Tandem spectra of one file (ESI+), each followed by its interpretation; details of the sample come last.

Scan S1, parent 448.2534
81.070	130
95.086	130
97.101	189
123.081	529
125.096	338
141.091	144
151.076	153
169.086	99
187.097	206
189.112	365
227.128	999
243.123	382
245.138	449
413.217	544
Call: Mass differences fit H2O + NH3 to 413.217. Peaks explained: 413.217 C21H33O8+, 245.138 C12H21O5+, 227.128 C12H19O4+. Ion formula probably C21H38NO9+. RT = 224 s

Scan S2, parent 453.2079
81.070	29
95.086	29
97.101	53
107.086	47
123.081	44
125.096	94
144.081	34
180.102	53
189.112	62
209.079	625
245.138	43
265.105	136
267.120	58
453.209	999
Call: Likely formula C21H34O9 ([M+Na]+, ion C21H34NaO9+). (p = 0.88). RT = 224 s

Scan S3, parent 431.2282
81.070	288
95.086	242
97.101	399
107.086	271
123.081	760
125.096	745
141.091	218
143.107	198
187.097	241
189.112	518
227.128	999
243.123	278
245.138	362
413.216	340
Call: Ion formula probably C21H35O9+. RT = 224 s

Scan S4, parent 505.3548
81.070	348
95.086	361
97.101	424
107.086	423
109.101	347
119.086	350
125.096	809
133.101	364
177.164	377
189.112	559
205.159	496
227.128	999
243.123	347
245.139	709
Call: Likely formula C30H48O6 ([M+H]+, ion C30H49O6+). This scan alone may not settle the call. (p = 0.84). RT = 225 s.
Ranked candidates for C30H48O6 [M+H]+: 0.13 Myrianthic acid, CC1CCC2(C(=O)O)CCC3(C)C(=CCC4C5(C)CC(O)C(O)C(C)(CO)C5CCC43C)C2C1(C)O | 0.08 Arjungenin, CC1(C)CCC2(C(=O)O)CCC3(C)C(=CCC4C5(C)CC(O)C(O)C(C)(CO)C5CCC43C)C2C1O | 0.03 1,2,3,19-Tetrahydroxyurs-12-en-28-oic acid, CC1CCC2(C(=O)O)CCC3(C)C(=CCC4C5(C)C(O)C(O)C(O)C(C)(C)C5CCC43C)C2C1(C)O | 0.76 not listed

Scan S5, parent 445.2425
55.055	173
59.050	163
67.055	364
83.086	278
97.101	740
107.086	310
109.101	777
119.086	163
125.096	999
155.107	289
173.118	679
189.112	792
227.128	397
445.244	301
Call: Likely formula C22H36O9 ([M+H]+, ion C22H37O9+). (p = 0.73). RT = 225 s

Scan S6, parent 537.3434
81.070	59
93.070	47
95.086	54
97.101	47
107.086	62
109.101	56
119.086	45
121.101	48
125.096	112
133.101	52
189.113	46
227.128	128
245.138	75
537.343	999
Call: Ion formula probably C30H49O8+. This ion alone may not settle the call. (p = 0.67). RT = 225 s

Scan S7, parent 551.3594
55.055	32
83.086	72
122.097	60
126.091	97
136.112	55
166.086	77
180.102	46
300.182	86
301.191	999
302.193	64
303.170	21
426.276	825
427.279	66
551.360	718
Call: Main product ions: 426.276 C25H36N3O3+, 301.191 C18H25N2O2+. Ion formula probably C32H47N4O4+. (p = 0.50). RT = 226 s

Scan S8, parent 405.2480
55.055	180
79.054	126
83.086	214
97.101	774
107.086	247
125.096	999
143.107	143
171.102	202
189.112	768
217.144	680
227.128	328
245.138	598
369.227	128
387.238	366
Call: Mass differences fit H2O to 387.238, 2 H2O to 369.227. Ion formula probably C20H37O8+. RT = 226 s

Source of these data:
Source: Homo sapiens
Acquired on: Q Exactive
Preparation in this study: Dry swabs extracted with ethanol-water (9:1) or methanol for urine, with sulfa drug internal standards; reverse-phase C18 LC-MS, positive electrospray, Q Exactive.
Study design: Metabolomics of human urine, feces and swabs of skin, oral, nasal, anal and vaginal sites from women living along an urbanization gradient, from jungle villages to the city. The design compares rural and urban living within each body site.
This injection: clinical group: healthy; material: feces; method: C18 positive ESI, Q Exactive; extract: ethanol-water (9:1)
Title: Amerindians UrbanizationGradient
